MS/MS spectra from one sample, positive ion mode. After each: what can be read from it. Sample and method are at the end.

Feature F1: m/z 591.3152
- Abundant: 301.1523 [C17H21N2O3+]
- Less abundant: 180.1013 [C10H14NO2+]	302.1573	466.2307 [C26H32N3O5+]
- Low abundance: 86.9901	122.0610	159.1156 [C12H15+]	177.0679	178.0851 [C10H12NO2+]	181.1030	214.0526	267.1049	271.1680 [C18H23O2+]	276.2751	279.0707 [C11H11N4O5+]	297.1871	299.1378 [C17H19N2O3+]	303.1676 [C17H23N2O3+]	317.2056 [C15H29N2O5+]	327.0167	343.1662	408.1178 [C21H18N3O6+]	435.1630 [C23H23N4O5+]	447.7966	465.3241	468.2512	589.3210	589.3738
What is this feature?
Best ion formula, uncertain: C33H43N4O6+. Likely class: Tetrapyrroles and derivatives. RT 588 s.

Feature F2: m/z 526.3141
- Abundant: 341.3040 [C21H41O3+]
- Less abundant: 155.0096 [C3H8O5P+]	184.0710	301.1409 [C11H26O7P+]	342.3054	354.2995 [C21H40NO3+]
- Low abundance: 98.9855	105.0686 [C8H9+]	106.0490 [C3H8NO3+]	132.1642	137.1315 [C10H17+]	173.0208 [C3H10O6P+]	185.0759	187.1476 [C14H19+]	189.1625 [C14H21+]	207.0952	243.2073	250.1807 [C15H24NO2+]	260.0476	265.1035	268.2694	294.2068	297.0597	334.1438	343.3087	382.3098	421.2648	441.1341
Identity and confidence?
Likely the lipid LPS 18:0 (C24H48NO9P, [M+H]+). RT 597 s.

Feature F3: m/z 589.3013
- Abundant: 299.1382 [C17H19N2O3+]
- Less abundant: 180.1017 [C10H14NO2+]	300.1414	464.2179
- Low abundance: 124.0762	181.1053	297.1239 [C17H17N2O3+]	301.1525 [C17H21N2O3+]	303.1702 [C17H23N2O3+]	304.1734	465.2197
What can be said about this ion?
Tentatively C=CC1=C(C)C(Cc2[nH]c(Cc3[nH]c(C=C4NC(=O)C(C)=C4CC)c(C)c3CCC(=O)O)c(CCC(=O)O)c2C)NC1=O or a related isomer (C33H40N4O6, [M+H]+). Likely class: Tetrapyrroles and derivatives. RT 600 s.

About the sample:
Listed for the study as a whole: Homo sapiens, Rattus norvegicus
Instrument: maXis
Preparation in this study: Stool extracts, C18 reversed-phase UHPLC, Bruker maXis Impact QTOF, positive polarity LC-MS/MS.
Material: stool
Method: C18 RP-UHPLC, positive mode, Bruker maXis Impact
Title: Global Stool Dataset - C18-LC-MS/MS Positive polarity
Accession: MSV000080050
